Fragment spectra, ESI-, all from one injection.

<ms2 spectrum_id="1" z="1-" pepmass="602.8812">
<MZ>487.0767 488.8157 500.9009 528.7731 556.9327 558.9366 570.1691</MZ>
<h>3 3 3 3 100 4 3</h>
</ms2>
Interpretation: Likely inorganic or metal-containing ion. Observed at 610 s. Energy setting: 35.

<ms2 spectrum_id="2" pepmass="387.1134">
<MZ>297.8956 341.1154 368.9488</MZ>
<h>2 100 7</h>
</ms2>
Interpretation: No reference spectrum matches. Candidate ion formulas, none certain: C17H25O6P2- (score 0.32, explains 50%). Observed at 530 s. Energy setting: 35.

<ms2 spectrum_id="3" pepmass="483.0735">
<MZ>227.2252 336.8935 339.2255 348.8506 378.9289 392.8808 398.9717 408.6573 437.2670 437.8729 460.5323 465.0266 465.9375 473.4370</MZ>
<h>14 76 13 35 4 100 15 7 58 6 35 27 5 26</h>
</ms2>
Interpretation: Likely inorganic or metal-containing ion. The spectrum may be mixed. Observed at 496 s. Energy setting: 35.

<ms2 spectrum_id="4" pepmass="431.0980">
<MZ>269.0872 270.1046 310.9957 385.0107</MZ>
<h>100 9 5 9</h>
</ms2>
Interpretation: Ion formula probably C21H19O10-. Observed at 417 s. Energy setting: 35.

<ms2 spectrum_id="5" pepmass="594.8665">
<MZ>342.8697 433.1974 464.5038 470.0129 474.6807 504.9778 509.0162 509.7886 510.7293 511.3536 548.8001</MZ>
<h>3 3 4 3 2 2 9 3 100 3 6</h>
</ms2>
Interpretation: Likely inorganic or metal-containing ion. Observed at 670 s. Energy setting: 35.

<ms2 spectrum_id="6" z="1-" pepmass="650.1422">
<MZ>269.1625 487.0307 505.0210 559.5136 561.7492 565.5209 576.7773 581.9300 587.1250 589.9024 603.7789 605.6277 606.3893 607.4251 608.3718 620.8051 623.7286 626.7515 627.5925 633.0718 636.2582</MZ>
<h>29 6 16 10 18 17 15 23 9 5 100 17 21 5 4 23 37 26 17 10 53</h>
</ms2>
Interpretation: Likely inorganic or metal-containing ion. Observed at 550 s. Energy setting: 35.

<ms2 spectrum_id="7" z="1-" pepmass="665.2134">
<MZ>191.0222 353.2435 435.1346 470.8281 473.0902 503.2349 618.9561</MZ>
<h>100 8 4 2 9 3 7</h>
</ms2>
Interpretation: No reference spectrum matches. Candidate ion formulas, none certain: C37H33N2O10- (score 0.42, explains 74%). Observed at 811 s. Energy setting: 35.

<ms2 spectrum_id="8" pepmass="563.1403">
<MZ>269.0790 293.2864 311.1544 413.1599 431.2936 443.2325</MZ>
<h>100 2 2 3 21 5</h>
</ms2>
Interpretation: Ion formula C26H27O14-; adduct and structure open. Much of the strong signal is not assigned to this ion. The spectrum may be mixed. Observed at 414 s. Energy setting: 35.

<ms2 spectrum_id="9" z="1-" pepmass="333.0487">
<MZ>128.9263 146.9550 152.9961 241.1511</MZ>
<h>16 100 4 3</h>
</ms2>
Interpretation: Likely inorganic or metal-containing ion. Observed at 718 s. Energy setting: 35.

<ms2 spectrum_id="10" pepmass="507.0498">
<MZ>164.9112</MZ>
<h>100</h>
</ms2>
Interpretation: Likely inorganic or metal-containing ion. The spectrum may be mixed. Observed at 766 s. Energy setting: 35.

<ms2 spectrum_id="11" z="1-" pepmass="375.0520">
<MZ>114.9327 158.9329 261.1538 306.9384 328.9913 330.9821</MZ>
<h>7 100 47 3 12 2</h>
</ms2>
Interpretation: Likely inorganic or metal-containing ion. Observed at 624 s. Energy setting: 35.

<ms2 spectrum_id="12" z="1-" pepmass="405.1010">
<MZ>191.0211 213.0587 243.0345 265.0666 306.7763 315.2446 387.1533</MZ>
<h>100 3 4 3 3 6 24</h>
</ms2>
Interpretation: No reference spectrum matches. No formula scored well. Observed at 820 s. Energy setting: 35.

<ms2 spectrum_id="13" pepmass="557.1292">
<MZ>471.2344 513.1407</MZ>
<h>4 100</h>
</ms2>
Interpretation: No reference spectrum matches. Candidate ion formulas, none certain: C27H25O13- (score 0.77, explains 60%). The first would be C27H26O13 as [M-H]-. Precursor loses CO2 to 513.1407. Observed at 351 s. Energy setting: 35.

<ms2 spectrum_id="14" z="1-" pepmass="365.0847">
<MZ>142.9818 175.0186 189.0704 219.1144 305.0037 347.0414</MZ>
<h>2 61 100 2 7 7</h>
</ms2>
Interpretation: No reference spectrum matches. Candidate ion formulas, none certain: C13H21N2O6S2- (score 0.33, explains 78%). Observed at 844 s. Energy setting: 35.

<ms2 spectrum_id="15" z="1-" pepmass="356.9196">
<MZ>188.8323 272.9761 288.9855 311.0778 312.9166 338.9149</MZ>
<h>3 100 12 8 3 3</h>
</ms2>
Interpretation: Likely inorganic or metal-containing ion. Observed at 633 s. Energy setting: 35.

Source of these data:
Listed for the study as a whole: Petroselinum crispum, blank sample
MS platform: LTQ-FT (Thermo Fisher Scientific)
Sample metadata: tissue: shoot; organism: Petroselinum crispum; cultivar: Paramount
Data set: LC-MS analysis of parsley
Repository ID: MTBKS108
